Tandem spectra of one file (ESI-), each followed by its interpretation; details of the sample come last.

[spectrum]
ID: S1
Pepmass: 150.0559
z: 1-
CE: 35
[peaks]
- 150.0552 (921) precursor
- 131.9684 (99)
- 120.6544 (109)
- 110.4203 (97)
- 107.0371 (1000) C6H5NO-•
- 82.4367 (84)
- 73.1944 (88)
- 69.3377 (98)
ID: [M-H]- of C8H9NO2; best candidate, uncertain: Acetaminophen, CC(=O)Nc1ccc(O)cc1. A better scan would help confirm this. Eluted at 7.6 min.
Ranked candidates for C8H9NO2 [M-H]-: Acetaminophen, CC(=O)Nc1ccc(O)cc1: 0.53 | none of these: 0.47

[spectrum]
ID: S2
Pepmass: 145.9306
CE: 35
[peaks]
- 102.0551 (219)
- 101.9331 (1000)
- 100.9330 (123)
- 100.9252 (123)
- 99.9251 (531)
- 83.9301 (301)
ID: Likely inorganic or metal-containing ion. Eluted at 7.6 min.

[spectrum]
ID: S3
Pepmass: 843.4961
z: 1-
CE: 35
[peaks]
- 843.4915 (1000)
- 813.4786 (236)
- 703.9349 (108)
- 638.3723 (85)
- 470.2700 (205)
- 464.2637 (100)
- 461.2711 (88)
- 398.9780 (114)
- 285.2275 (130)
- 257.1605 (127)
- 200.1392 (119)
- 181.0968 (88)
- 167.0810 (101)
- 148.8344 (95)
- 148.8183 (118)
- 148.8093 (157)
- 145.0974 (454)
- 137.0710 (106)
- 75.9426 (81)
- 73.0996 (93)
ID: Mass differences fit CH2O to 813.4786. Eluted at 7.6 min.

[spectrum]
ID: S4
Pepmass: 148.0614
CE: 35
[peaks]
- 120.0659 (1000) C4H10NO3- (CO lost)
- 104.8905 (180)
- 70.0291 (746) C3H4NO- (C2H6O3 lost)
- 67.9960 (191)
ID: Tentative composition C5H10NO4-. A better scan would help confirm this. Eluted at 7.6 min.

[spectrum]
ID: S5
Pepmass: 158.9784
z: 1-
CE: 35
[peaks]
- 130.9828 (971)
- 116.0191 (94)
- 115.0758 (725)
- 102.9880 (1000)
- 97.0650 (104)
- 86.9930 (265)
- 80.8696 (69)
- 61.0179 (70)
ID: Probably not a sample metabolite as such: magnesium adduct ion, MgC3H3O6-. Eluted at 7.6 min.

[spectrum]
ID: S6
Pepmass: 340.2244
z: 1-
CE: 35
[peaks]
- 340.2225 (1000) precursor
- 323.0880 (33)
- 293.8712 (49)
- 257.7609 (28)
- 250.9832 (62)
- 249.7570 (29)
- 239.9016 (44)
- 227.1388 (187) C11H19N2O3-
- 209.1281 (100) C11H17N2O2-
- 183.1493 (621) C10H19N2O-
- 161.0419 (35)
- 155.1183 (160) C8H15N2O-
- 153.9890 (31)
- 151.9230 (37)
- 130.0866 (584) C6H12NO2-
- 101.9830 (28) C2NO4-
- 96.9687 (66)
- 78.9583 (34)
- 73.0711 (28)
- 59.0357 (28)
- 57.0128 (27)
ID: [M-H]- of C17H31N3O4; a weak lead is diprotin A, CCC(C)C(N)C(=O)N1CCCC1C(=O)NC(C(=O)O)C(C)CC or something close to it. Eluted at 7.6 min.

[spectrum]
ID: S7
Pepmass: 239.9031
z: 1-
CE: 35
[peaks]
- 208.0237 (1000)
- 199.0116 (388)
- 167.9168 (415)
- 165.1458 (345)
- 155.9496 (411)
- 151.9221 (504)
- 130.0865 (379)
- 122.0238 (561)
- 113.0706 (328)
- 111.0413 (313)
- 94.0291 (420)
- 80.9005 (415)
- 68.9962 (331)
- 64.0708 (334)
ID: Tentative composition C6HCl3NO3-. A better scan would help confirm this. Much of the strong signal is not assigned to this ion. Eluted at 7.6 min.

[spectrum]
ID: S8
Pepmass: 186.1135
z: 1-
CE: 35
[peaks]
- 186.1126 (835) precursor
- 150.9764 (90)
- 148.8140 (114)
- 148.1131 (97)
- 142.8690 (73)
- 125.1626 (97)
- 125.0964 (1000) C8H13O- (CH3NO2 lost)
- 117.9277 (276)
- 64.9733 (74)
ID: Tentative composition C9H16NO3-. Eluted at 7.6 min.

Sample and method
Sample origin: Homo sapiens
MS platform: Thermo Fusion Tribrid Orbitrap
Clinical group: ulcerative colitis
Treatment: before FMT-AID
Material: colon biopsy
This injection: factor: Pre-FMT; sample source: Biopsy; chromatography: Reversed phase; ACQUITY UPLC CSH C18 (100 x 1 mm, 1.7 um)
Title: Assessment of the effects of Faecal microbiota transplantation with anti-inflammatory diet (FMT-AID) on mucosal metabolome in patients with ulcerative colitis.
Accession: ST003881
